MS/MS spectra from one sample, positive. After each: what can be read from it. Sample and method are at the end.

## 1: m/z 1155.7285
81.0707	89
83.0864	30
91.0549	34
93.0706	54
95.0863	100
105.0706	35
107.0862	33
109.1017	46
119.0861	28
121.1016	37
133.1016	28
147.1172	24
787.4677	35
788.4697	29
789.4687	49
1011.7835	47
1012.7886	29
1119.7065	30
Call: Low-mass fragments fit 147.1172 C11H15+, 133.1016 C10H13+, 121.1016 C9H13+, 119.0861 C9H11+, 109.1017 C8H13+, 107.0862 C8H11+, 105.0706 C8H9+, 95.0863 C7H11+, 93.0706 C7H9+, 91.0549 C7H7+, 83.0864 C6H11+, 81.0707 C6H9+. Formula: undetermined. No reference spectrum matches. Elutes at 825 s.

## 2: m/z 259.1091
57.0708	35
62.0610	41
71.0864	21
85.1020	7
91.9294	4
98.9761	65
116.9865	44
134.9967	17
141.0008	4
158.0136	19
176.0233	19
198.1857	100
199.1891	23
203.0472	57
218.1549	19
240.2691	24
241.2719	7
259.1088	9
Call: Ion formula probably C12H20O4P+. Elutes at 180 s.

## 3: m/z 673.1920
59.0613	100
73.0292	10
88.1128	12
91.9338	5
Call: Low-mass fragments fit 88.1128 C5H14N+, 73.0292 C3H5O2+, 59.0613 C2H7N2+. Formula: undetermined. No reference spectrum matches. Elutes at 147 s.

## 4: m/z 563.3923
57.0708	11	C4H9+
59.0612	3
67.0551	3	C5H7+
81.0706	9	C6H9+
95.0862	6	C7H11+
109.1016	3	C8H13+
123.1171	8	C9H15+
127.1121	8	C8H15O+
146.9123	7
164.9227	9
178.9027	6
204.9554	10
209.1155	27	C10H18NaO3+
341.2392	10
381.2982	7	C21H42NaO4+
391.2464	14	C21H36NaO5+
419.2755	8
563.3917	100	C31H56NaO7+ precursor
Call: Ion formula probably C31H56NaO7+. Elutes at 398 s.

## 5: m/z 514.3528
57.0708	100	C4H9+
59.0613	69
71.0864	96	C5H11+
85.1020	81	C6H13+
88.1128	15
99.1176	18	C7H15+
101.0604	42	C5H9O2+
107.0497	60	C7H7O+
111.0447	50	C6H7O2+
129.0550	68	C6H9O3+
147.0655	29	C6H11O4+
149.0601	94	C9H9O2+
163.1124	19	C11H15O+
205.1225	96	C13H17O2+
219.1748	51	C15H23O+
297.2445	29	C18H33O3+
311.2594	21	C19H35O3+
497.4587	30
Call: C31H48NO5+; most likely C31H44O5 as [M+NH4]+. No structure assigned. Elutes at 283 s.

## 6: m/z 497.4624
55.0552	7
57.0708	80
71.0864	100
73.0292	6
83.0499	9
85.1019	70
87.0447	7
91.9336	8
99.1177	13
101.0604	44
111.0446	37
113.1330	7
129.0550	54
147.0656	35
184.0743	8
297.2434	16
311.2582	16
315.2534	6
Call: Low-mass fragments fit 113.1330 C8H17+, 99.1177 C7H15+, 87.0447 C4H7O2+, 85.1019 C6H13+, 73.0292 C3H5O2+, 71.0864 C5H11+, 57.0708 C4H9+, 55.0552 C4H7+. Formula: undetermined. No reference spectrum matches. Elutes at 633 s.

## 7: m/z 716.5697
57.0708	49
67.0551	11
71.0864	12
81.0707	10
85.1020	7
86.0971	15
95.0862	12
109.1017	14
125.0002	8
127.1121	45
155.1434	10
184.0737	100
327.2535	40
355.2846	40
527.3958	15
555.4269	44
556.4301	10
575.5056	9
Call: Low-mass fragments fit 109.1017 C8H13+, 95.0862 C7H11+, 86.0971 C5H12N+, 85.1020 C6H13+, 81.0707 C6H9+, 71.0864 C5H11+, 67.0551 C5H7+, 57.0708 C4H9+. Formula: undetermined. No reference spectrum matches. Elutes at 767 s.

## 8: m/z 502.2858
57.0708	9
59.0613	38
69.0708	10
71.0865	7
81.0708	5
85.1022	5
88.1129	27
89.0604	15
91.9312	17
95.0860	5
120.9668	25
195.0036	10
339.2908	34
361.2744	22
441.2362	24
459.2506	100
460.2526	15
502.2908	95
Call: Ion formula probably C26H40N5O3S+. The call may need more than this one scan. Elutes at 250 s.

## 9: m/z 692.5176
57.0708	35	C4H9+
59.0613	7
67.0552	10	C5H7+
81.0708	9	C6H9+
83.0862	6	C6H11+
86.0972	17	C5H12N+
91.9304	8
95.0861	10	C7H11+
109.1019	10	C8H13+
125.0003	7	C2H6O4P+
127.1122	26	C8H15O+
184.0738	100
327.2536	48	C19H35O4+
328.2592	6
463.3794	7
499.3572	11
531.3821	36	C29H56O6P+
532.3876	10
Call: Ion formula probably C37H75NO8P+. A better scan would help confirm this. Elutes at 771 s.

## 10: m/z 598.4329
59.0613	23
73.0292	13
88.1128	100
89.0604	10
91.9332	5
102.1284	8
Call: Low-mass fragments fit 102.1284 C6H16N+, 89.0604 C4H9O2+, 88.1128 C5H14N+, 73.0292 C3H5O2+, 59.0613 C2H7N2+. Formula: undetermined. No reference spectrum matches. Elutes at 345 s.

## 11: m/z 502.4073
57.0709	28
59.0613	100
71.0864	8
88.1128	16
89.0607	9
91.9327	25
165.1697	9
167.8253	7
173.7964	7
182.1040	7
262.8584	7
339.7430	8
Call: Low-mass fragments fit 89.0607 C4H9O2+, 88.1128 C5H14N+, 71.0864 C5H11+, 59.0613 C2H7N2+, 57.0709 C4H9+. Formula: undetermined. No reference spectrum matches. Elutes at 511 s.

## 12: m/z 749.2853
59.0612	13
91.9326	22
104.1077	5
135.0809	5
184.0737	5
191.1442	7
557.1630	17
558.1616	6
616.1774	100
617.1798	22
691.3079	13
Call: Low-mass fragments fit 104.1077 C5H14NO+, 59.0612 C2H7N2+. Formula: undetermined. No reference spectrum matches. Elutes at 293 s.

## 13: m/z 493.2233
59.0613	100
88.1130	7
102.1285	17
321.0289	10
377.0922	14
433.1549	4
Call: Low-mass fragments fit 102.1285 C6H16N+, 88.1130 C5H14N+, 59.0613 C2H7N2+. Candidate ion formulas, none certain: C25H34KN4O4+ (score 0.43, explains 97%). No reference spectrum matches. Elutes at 270 s.

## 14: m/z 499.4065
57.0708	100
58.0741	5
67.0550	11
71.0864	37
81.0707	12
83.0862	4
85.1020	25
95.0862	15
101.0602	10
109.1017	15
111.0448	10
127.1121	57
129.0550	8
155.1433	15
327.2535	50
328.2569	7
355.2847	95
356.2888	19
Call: Low-mass fragments fit 109.1017 C8H13+, 95.0862 C7H11+, 85.1020 C6H13+, 81.0707 C6H9+, 71.0864 C5H11+, 67.0550 C5H7+, 57.0708 C4H9+. Formula: undetermined. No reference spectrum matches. Elutes at 630 s.

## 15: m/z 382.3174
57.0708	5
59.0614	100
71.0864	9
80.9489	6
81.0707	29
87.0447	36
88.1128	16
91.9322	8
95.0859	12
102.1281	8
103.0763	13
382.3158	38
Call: Low-mass fragments fit 102.1281 C6H16N+, 95.0859 C7H11+, 88.1128 C5H14N+, 87.0447 C4H7O2+, 81.0707 C6H9+, 71.0864 C5H11+, 59.0614 C2H7N2+, 57.0708 C4H9+. Candidate ion formulas, none certain: C20H40N5O2+ (score 0.42, explains 88%). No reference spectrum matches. Elutes at 471 s.

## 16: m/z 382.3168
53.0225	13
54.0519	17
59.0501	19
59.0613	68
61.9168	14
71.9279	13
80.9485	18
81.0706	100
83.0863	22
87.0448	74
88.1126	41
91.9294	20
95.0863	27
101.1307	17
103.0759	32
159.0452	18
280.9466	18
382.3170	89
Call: Low-mass fragments fit 95.0863 C7H11+, 88.1126 C5H14N+, 87.0448 C4H7O2+, 83.0863 C6H11+, 81.0706 C6H9+, 59.0613 C2H7N2+, 59.0501 C3H7O+. Candidate ion formulas, none certain: C20H40N5O2+ (score 0.16, explains 64%). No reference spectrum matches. Elutes at 328 s.

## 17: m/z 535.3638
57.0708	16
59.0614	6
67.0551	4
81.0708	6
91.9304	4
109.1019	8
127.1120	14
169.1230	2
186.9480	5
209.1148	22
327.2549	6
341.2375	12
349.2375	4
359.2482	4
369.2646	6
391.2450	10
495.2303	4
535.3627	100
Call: Low-mass fragments fit 109.1019 C8H13+, 81.0708 C6H9+, 67.0551 C5H7+, 59.0614 C2H7N2+, 57.0708 C4H9+. Formula: undetermined. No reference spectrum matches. Elutes at 398 s.

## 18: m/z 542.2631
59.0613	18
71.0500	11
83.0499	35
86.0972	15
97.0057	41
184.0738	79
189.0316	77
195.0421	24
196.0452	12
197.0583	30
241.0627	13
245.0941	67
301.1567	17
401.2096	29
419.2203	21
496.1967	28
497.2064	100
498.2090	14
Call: Mass differences fit C2H7N to 497.2064. Low-mass fragments fit 86.0972 C5H12N+, 71.0500 C4H7O+, 59.0613 C2H7N2+. Formula: undetermined. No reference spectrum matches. Elutes at 130 s.

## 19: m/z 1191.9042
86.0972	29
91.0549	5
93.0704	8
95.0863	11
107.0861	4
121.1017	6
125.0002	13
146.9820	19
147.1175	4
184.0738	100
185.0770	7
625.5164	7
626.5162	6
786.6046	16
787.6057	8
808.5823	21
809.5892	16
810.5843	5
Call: Low-mass fragments fit 121.1017 C9H13+, 95.0863 C7H11+, 93.0704 C7H9+, 91.0549 C7H7+, 86.0972 C5H12N+. Formula: undetermined. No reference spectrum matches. Elutes at 786 s.

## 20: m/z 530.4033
57.0708	37	C4H9+
67.0550	6	C5H7+
71.0865	25	C5H11+
81.0707	17	C6H9+
85.0291	10	C4H5O2+
85.1021	17	C6H13+
88.1128	9
95.0864	23	C7H11+
101.0606	7	C5H9O2+
109.1018	7	C8H13+
123.0812	6	C8H11O+
127.1124	20	C8H15O+
141.0914	69	C8H13O2+
155.1433	12	C10H19O+
341.2327	15	C19H33O5+
355.2849	100	C21H39O4+
356.2883	11
369.2655	12	C21H37O5+
Call: Ion formula probably C29H56NO7+. Elutes at 408 s.

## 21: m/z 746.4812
59.0614	32
83.0499	63	C5H7O+
107.0498	78	C7H7O+
149.0603	43	C9H9O2+
163.1119	100	C11H15O+
173.0813	51	C8H13O4+
219.1747	54	C15H23O+
267.1230	46	C14H19O5+
321.1343	54	C17H21O6+
323.1861	27	C18H27O5+
339.1452	33	C17H23O7+
377.1956	32	C21H29O6+
395.2083	35	C21H31O7+
487.1985	26
543.2603	44
561.2719	35	C30H41O10+
599.3206	76
617.3372	31	C34H49O10+
Call: C42H68NO10+; most likely C42H64O10 as [M+NH4]+. No structure assigned. Class: Benzene and substituted derivatives. Elutes at 244 s.
Structure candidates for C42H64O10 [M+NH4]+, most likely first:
- CC(C)(C)c1cc(CCC(=O)OCC(CO)(COC(=O)CCO)COC(=O)CCc2cc(C(C)(C)C)c(O)c(C(C)(C)C)c2)cc(C(C)(C)C)c1O (in silico) 0.06
- CC(C)(C)c1cc(CCC(=O)OCC(CO)(COCCC(=O)O)COC(=O)CCc2cc(C(C)(C)C)c(O)c(C(C)(C)C)c2)cc(C(C)(C)C)c1O (in silico) 0.06
- none of these 0.88

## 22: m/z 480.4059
57.0707	2	C4H9+
59.0612	7
71.0864	2	C5H11+
73.0293	3	C3H5O2+
85.1018	3	C6H13+
88.1128	58	C5H14N+
89.0604	8
89.1160	15
98.0973	11	C6H12N+
116.1075	5	C6H14NO+
156.1386	12	C9H18NO+
174.1492	58	C9H20NO2+
175.1527	3
196.1307	3	C9H19NNaO2+
435.3687	7
480.4035	100	C27H55NNaO4+ precursor
Call: Ion formula probably C27H55NNaO4+. Another ion of the same compound would help confirm this. Elutes at 510 s.

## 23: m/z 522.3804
57.0708	10	C4H9+
59.0614	29
71.0863	20	C5H11+
74.0972	11
81.0706	16	C6H9+
85.1020	15	C6H13+
88.1129	33
91.9284	5
91.9338	6
95.0862	18	C7H11+
105.0342	100	C7H5O+
132.9057	5
155.1434	21	C10H19O+
184.0737	6
333.2066	85	C20H29O4+
334.2096	12
383.3159	46	C23H43O4+
384.3184	10
Call: Ion formula probably C30H52NO6+. Elutes at 537 s.

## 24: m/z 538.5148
82.0659	9	C5H8N+
236.2376	7	C16H30N+
252.2691	8	C17H34N+
264.2689	100	C18H34N+
265.2722	14
282.2798	10	C18H36NO+
520.5103	25	C34H66NO2+ (loss of H2O)
521.5140	7
Call: A weak lead: Cer 34:1;O2, C34H67NO3, [M+H]+. Elutes at 783 s.

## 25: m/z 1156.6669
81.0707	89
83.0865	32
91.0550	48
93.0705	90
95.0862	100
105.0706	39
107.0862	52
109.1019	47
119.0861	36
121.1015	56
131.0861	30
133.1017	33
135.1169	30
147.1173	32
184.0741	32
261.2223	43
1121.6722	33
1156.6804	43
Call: Low-mass fragments fit 147.1173 C11H15+, 135.1169 C10H15+, 133.1017 C10H13+, 131.0861 C10H11+, 121.1015 C9H13+, 119.0861 C9H11+, 109.1019 C8H13+, 107.0862 C8H11+, 105.0706 C8H9+, 95.0862 C7H11+, 93.0705 C7H9+, 91.0550 C7H7+, 83.0865 C6H11+, 81.0707 C6H9+. Formula: undetermined. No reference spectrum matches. Elutes at 804 s.

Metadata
Source: Homo sapiens
Acquired on: Q-Exactive
Study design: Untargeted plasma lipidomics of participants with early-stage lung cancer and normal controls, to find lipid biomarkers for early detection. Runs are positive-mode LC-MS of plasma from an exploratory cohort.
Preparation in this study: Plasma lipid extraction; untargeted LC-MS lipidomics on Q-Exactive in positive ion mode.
Material: plasma
Method: positive mode LC-MS, Q-Exactive
Clinical group: early-stage lung cancer
Study: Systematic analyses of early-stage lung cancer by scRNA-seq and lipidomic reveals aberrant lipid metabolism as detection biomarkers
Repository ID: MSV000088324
